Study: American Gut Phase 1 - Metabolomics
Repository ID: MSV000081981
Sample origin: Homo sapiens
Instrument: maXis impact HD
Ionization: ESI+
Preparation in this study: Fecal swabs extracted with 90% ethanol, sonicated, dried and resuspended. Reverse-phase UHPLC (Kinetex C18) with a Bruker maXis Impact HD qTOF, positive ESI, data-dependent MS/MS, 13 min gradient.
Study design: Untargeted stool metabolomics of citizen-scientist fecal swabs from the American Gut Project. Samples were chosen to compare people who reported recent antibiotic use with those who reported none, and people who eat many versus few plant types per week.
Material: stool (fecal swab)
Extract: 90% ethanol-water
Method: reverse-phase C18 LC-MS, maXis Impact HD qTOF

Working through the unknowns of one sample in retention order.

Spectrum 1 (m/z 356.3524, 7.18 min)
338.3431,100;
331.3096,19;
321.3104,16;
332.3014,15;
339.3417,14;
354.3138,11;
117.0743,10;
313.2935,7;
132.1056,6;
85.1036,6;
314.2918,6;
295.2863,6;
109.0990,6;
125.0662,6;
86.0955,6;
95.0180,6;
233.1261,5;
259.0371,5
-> Composition C22H46NO2+; not identified further.

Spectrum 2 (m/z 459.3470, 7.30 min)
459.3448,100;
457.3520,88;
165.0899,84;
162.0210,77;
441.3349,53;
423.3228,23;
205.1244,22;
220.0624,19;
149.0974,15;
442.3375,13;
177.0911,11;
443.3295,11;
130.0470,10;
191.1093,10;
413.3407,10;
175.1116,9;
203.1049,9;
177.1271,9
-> Tentative composition C29H47O4+.

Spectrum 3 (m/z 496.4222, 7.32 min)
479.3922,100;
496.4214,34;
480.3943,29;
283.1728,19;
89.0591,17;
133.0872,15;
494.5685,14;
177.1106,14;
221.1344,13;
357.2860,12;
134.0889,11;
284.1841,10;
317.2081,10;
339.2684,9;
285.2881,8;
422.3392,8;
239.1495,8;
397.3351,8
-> Tentative composition C26H58NO7+. This scan alone may not settle the call.

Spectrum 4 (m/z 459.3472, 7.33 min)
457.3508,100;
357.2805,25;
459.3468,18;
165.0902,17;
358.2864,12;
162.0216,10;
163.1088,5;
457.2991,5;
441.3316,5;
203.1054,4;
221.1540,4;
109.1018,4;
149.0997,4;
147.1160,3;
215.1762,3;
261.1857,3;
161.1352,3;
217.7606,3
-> Tentative composition C29H47O4+. Much of the strong signal is not assigned to this ion.

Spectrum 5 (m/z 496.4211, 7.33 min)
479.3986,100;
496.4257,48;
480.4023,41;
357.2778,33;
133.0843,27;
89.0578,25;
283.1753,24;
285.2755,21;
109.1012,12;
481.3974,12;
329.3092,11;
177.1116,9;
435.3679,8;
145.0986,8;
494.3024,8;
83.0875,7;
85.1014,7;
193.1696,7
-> Tentative composition C26H58NO7+. This scan alone may not settle the call.

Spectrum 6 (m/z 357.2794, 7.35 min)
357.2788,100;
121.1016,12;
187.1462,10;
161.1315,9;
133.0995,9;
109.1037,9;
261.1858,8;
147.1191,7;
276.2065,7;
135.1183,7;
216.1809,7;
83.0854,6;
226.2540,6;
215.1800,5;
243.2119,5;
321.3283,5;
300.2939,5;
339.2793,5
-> Composition C24H37O2+; not identified further.

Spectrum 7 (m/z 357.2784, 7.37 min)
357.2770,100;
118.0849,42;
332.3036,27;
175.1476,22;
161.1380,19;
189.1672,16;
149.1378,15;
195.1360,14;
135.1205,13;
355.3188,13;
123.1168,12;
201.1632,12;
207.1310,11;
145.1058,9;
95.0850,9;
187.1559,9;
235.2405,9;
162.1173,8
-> Tentative composition C24H37O2+. Much of the strong signal is not assigned to this ion.

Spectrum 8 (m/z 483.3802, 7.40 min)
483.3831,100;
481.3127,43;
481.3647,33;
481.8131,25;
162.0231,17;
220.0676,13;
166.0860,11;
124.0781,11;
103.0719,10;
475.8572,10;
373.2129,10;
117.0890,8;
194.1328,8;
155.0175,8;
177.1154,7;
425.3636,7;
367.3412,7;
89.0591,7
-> By mass alone: 89.0591 C4H9O2+. Commonly read as 89.0591 (polyethylene glycol unit), though other structures fit.

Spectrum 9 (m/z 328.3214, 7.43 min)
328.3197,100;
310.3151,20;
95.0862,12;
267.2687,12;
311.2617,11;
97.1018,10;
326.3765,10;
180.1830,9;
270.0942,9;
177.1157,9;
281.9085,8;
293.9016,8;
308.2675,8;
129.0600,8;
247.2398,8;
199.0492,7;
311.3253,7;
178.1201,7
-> Composition C20H42NO2+; not identified further.

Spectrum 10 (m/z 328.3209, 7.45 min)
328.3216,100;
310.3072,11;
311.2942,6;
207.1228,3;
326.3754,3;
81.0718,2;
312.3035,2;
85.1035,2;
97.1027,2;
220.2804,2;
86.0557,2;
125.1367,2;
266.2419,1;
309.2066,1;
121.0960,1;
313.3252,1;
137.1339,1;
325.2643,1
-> Composition C20H42NO2+; not identified further.

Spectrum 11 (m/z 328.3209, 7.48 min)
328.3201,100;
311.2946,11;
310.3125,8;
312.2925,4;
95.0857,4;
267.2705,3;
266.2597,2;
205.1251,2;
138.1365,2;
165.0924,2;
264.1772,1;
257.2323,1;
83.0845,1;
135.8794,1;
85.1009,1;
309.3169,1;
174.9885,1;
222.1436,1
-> Composition C20H42NO2+; not identified further.

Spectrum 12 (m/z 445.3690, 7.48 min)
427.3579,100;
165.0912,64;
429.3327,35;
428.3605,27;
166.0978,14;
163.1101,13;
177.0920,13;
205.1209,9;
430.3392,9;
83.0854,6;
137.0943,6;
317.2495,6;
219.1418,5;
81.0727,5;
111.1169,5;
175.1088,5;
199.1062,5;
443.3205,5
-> Composition C29H49O3+; not identified further. This scan alone may not settle the call.

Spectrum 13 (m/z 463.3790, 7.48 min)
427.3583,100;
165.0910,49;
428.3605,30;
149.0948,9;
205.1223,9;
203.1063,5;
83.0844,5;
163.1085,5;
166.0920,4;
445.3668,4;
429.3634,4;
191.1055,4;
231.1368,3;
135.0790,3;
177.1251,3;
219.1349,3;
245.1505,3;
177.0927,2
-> Composition C29H51O4+; not identified further. This scan alone may not settle the call.

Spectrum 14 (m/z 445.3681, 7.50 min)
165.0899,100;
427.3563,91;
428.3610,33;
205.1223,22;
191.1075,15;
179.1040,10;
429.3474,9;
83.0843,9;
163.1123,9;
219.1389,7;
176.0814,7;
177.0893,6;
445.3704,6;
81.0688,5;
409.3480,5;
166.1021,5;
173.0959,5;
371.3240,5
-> Composition C29H49O3+; not identified further. This scan alone may not settle the call. (p = 0.93).
Assigned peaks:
81.0688 C6H9+
83.0843 C6H11+
163.1123 C11H15O+
165.0899 C10H13O2+
173.0959 C12H13O+
205.1223 C13H17O2+
427.3563 C29H47O2+ (H2O lost)
445.3704 C29H49O3+ precursor

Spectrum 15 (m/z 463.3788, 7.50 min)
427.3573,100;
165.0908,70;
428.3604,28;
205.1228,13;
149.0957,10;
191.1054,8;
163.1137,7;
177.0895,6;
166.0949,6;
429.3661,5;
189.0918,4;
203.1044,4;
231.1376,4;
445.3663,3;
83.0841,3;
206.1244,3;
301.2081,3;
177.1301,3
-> Composition C29H51O4+; not identified further. This scan alone may not settle the call. (p = 0.96).
Assigned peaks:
149.0957 C10H13O+
165.0908 C10H13O2+
191.1054 C12H15O2+
427.3573 C29H47O2+ (2 H2O lost)

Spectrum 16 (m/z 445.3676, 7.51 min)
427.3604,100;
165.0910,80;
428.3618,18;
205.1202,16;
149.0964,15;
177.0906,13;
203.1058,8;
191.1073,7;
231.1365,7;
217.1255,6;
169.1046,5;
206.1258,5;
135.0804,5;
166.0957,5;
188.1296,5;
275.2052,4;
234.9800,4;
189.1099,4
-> Composition C29H49O3+; not identified further. This scan alone may not settle the call.

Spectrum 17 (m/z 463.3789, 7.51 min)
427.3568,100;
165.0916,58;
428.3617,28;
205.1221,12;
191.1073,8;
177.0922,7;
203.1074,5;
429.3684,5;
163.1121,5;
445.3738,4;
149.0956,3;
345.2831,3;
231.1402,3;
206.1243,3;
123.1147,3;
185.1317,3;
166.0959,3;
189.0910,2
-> C29H51O4+; most likely C29H50O4 as [M+H]+. No structure assigned. This scan alone may not settle the call. (p = 0.74).
Assigned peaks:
163.1121 C11H15O+
205.1221 C13H17O2+
427.3568 C29H47O2+ (2 H2O lost)

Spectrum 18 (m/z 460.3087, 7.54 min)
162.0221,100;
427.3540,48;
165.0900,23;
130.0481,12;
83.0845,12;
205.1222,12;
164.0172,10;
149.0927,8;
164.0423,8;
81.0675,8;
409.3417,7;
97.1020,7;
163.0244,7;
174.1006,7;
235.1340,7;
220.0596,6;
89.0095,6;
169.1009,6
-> Tentative composition C24H46NO5S+. (p = 0.58).
Assigned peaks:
83.0845 C6H11+
162.0221 C5H8NO3S+
165.0900 C10H13O2+
169.1009 C13H13+
205.1222 C13H17O2+

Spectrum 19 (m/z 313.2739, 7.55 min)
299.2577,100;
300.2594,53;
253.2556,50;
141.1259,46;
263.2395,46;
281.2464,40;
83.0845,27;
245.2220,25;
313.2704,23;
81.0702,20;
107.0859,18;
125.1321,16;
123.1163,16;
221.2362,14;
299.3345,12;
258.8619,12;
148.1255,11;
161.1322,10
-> Tentative composition C19H37O3+. This scan alone may not settle the call.

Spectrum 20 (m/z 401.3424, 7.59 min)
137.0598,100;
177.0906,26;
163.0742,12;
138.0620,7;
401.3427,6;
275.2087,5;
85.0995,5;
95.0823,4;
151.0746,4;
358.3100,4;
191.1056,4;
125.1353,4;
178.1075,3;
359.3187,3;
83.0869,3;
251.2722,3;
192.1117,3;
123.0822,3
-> C27H45O2+; most likely C27H44O2 as [M+H]+. No structure assigned. This scan alone may not settle the call. (p = 0.74).
Assigned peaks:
137.0598 C8H9O2+
163.0742 C10H11O2+
177.0906 C11H13O2+
401.3427 C27H45O2+ precursor
Ranked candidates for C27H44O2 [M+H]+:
2,8-dimethyl-2-(4,8,12-trimethyltridecyl)chromen-6-ol, Cc1cc(O)cc2c1OC(C)(CCCC(C)CCCC(C)CCCC(C)C)C=C2 0.14
CC(=CCCC1(C)CCc2cc(O)cc(C)c2O1)CCCC(C)CCCC(C)C 0.09
CC(=CCCC(C)CCCC1(C)CCc2cc(O)cc(C)c2O1)CCCC(C)C 0.08
not listed 0.69

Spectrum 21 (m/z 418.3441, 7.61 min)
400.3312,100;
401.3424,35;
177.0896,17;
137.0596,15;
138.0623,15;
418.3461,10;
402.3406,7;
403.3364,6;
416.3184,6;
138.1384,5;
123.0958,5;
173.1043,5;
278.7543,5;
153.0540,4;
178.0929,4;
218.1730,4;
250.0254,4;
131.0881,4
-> Tentative composition C25H44N3O2+. This scan alone may not settle the call. (p = 0.75).
Assigned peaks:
137.0596 C8H9O2+
400.3312 C25H42N3O+ (H2O lost)
418.3461 C25H44N3O2+ precursor

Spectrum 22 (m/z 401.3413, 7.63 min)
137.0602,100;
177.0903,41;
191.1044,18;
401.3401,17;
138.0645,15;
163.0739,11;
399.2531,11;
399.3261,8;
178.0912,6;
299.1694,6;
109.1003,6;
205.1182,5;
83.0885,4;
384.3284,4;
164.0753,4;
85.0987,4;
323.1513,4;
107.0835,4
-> C27H45O2+; most likely C27H44O2 as [M+H]+. No structure assigned. This scan alone may not settle the call. (p = 0.81).
Assigned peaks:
109.1003 C8H13+
137.0602 C8H9O2+
177.0903 C11H13O2+
401.3401 C27H45O2+ precursor
Ranked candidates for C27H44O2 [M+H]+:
alfacalcidol, C=C1C(=CC=C2CCCC3(C)C2CCC3C(C)CCCC(C)C)CC(O)CC1O 0.22
cholesta-5,7-dien-3beta,25-diol, CC(CCCC(C)(C)O)C1CCC2C3=CC=C4CC(O)CCC4(C)C3CCC21C 0.04
3beta-hydroxy-5-cholesten-26-al, CC(C=O)CCCC(C)C1CCC2C3CC=C4CC(O)CCC4(C)C3CCC12C 0.04
not listed 0.70

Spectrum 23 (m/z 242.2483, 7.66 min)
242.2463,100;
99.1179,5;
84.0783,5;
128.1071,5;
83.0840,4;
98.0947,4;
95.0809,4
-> Tentative composition C15H32NO+.

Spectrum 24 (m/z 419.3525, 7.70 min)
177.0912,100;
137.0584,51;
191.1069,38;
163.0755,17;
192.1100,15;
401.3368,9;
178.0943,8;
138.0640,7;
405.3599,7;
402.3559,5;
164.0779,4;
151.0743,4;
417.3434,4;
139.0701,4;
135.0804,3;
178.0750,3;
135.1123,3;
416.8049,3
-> Tentative composition C27H47O3+. This ion alone may not settle the call. (p = 0.64).
Assigned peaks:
137.0584 C8H9O2+
151.0743 C9H11O2+
163.0755 C10H11O2+
177.0912 C11H13O2+
191.1069 C12H15O2+

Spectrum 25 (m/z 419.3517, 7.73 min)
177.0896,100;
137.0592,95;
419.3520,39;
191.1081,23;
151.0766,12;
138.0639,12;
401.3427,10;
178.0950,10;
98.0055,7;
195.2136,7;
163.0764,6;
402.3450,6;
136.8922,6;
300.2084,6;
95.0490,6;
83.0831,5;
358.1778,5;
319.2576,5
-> Tentative composition C27H47O3+. This ion alone may not settle the call. (p = 0.78).
Assigned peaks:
95.0490 C6H7O+
137.0592 C8H9O2+
177.0896 C11H13O2+
419.3520 C27H47O3+ precursor
